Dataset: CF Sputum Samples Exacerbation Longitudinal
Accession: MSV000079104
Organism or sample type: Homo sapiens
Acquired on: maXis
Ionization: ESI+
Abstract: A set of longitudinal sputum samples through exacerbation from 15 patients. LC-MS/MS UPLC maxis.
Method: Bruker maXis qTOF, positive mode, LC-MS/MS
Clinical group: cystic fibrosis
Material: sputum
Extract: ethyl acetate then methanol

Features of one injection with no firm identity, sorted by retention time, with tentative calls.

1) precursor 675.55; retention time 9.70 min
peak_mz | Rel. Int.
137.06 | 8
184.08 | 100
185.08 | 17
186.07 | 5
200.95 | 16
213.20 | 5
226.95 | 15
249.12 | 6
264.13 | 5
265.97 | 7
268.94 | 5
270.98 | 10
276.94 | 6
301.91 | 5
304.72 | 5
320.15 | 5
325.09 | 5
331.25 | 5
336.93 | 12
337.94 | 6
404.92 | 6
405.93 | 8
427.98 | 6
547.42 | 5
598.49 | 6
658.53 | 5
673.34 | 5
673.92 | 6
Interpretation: Tentative composition C37H76N2O6P+. Confidence 0.58.

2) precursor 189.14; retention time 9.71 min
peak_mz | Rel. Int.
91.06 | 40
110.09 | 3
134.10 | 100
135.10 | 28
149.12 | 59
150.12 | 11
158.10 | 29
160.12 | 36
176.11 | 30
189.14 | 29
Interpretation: Composition C12H17N2+; not identified further. This scan alone may not settle the call.

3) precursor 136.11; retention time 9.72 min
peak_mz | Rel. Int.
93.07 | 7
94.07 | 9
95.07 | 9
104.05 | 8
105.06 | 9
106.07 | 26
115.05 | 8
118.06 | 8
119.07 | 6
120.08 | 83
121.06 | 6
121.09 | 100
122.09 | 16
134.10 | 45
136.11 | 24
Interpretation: Composition C9H14N+; not identified further.

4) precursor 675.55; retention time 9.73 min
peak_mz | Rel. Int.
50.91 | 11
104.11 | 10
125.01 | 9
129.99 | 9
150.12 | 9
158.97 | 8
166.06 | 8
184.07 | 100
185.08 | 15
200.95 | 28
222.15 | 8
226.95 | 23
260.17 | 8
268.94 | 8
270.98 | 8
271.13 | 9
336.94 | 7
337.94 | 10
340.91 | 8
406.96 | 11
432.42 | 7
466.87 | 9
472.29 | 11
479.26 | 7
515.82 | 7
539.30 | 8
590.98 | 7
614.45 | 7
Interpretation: Tentative composition C37H76N2O6P+.

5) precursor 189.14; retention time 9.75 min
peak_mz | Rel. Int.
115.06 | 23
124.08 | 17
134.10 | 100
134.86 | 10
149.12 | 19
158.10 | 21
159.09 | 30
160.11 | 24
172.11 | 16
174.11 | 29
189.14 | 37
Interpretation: Composition C12H17N2+; not identified further. This scan alone may not settle the call. Confidence 0.94.

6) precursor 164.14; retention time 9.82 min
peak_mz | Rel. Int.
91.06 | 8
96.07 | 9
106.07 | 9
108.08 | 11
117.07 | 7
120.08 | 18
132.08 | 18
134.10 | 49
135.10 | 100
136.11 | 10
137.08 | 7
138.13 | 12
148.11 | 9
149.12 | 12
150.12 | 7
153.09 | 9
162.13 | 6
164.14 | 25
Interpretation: Composition C11H18N+; not identified further.

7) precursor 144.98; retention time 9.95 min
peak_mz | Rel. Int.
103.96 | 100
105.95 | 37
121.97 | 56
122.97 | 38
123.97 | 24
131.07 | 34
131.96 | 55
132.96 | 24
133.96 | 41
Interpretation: Reads as inorganic or metal-containing ion. Confidence 0.80.

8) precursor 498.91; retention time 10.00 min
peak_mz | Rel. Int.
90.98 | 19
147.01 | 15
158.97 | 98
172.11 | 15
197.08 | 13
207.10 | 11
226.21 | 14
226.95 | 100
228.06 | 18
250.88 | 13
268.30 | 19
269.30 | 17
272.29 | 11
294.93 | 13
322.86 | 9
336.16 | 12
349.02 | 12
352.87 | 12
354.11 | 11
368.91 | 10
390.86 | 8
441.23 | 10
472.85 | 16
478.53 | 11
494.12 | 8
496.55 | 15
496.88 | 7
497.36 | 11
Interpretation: Reads as inorganic or metal-containing ion. This scan alone may not settle the call. Confidence 0.77.

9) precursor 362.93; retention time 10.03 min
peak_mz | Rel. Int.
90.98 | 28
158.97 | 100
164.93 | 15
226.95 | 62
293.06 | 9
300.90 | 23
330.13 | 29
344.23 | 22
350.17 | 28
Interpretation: Reads as inorganic or metal-containing ion. Confidence 0.80.

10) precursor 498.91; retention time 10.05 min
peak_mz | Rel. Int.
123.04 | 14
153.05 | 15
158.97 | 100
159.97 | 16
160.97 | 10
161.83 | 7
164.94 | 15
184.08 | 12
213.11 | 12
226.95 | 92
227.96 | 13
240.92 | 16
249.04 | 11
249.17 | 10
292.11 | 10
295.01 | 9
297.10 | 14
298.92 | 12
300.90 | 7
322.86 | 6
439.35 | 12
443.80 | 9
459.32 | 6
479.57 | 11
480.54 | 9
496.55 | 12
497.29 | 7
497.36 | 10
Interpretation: Reads as inorganic or metal-containing ion. This scan alone may not settle the call. Confidence 0.66.

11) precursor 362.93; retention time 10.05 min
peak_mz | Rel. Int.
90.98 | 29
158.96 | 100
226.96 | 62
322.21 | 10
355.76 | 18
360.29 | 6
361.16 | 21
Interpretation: Reads as inorganic or metal-containing ion. Confidence 0.80.

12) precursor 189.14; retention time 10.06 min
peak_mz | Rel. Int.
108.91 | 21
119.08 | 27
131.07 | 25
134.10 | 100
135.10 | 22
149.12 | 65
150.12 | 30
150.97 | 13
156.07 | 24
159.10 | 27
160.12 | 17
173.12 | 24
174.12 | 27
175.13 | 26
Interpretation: Tentative composition C12H17N2+. This scan alone may not settle the call.

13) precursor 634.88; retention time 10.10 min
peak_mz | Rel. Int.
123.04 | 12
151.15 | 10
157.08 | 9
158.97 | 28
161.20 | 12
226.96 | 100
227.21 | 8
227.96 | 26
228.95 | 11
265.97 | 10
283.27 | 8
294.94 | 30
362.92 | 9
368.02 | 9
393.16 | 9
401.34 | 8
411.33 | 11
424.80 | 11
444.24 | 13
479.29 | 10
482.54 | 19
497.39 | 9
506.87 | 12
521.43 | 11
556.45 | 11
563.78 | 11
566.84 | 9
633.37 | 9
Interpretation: Reads as inorganic or metal-containing ion. This scan alone may not settle the call. Confidence 0.78.

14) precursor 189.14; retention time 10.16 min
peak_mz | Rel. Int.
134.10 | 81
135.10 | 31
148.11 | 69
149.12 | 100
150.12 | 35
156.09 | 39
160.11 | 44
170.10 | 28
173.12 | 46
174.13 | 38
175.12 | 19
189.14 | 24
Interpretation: Tentative composition C12H17N2+. This scan alone may not settle the call.

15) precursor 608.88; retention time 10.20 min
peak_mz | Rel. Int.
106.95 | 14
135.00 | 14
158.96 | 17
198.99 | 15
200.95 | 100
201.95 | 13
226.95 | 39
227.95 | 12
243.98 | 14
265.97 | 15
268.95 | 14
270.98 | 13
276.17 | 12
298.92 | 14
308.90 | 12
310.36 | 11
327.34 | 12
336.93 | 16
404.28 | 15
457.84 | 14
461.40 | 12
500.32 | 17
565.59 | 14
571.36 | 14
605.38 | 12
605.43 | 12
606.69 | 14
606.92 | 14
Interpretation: Reads as inorganic or metal-containing ion. Confidence 0.65.

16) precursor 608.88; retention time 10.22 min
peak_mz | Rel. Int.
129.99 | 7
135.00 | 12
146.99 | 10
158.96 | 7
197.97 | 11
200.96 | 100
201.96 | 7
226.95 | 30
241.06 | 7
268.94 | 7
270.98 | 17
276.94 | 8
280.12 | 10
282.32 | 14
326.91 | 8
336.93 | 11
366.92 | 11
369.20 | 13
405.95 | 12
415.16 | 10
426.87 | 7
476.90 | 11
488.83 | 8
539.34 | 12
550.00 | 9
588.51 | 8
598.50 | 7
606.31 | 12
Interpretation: Reads as inorganic or metal-containing ion. Confidence 0.65.

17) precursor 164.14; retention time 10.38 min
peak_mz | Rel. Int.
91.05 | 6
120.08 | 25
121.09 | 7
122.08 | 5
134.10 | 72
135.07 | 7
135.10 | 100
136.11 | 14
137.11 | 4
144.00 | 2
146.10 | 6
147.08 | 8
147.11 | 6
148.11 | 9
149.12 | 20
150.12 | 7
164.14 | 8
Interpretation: Likely formula C11H17N ([M+H]+, ion C11H18N+). Likely class: Pyridines and derivatives. Confidence 0.98.

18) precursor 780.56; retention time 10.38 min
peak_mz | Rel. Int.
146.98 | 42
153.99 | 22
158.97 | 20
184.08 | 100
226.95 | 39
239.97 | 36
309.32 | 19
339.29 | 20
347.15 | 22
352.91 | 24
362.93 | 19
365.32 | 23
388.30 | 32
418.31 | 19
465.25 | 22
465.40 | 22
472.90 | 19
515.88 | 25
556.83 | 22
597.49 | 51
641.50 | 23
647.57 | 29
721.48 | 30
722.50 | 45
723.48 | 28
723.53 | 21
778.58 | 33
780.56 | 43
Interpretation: Tentative composition C44H79NO8P+.

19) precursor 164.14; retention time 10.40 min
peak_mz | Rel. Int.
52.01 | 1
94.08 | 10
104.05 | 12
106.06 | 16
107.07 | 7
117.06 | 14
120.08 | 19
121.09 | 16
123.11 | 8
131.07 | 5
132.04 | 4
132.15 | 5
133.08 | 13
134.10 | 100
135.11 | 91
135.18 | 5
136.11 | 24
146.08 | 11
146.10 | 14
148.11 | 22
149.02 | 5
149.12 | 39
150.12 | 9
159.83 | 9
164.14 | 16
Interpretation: Likely formula C11H17N ([M+H]+, ion C11H18N+).
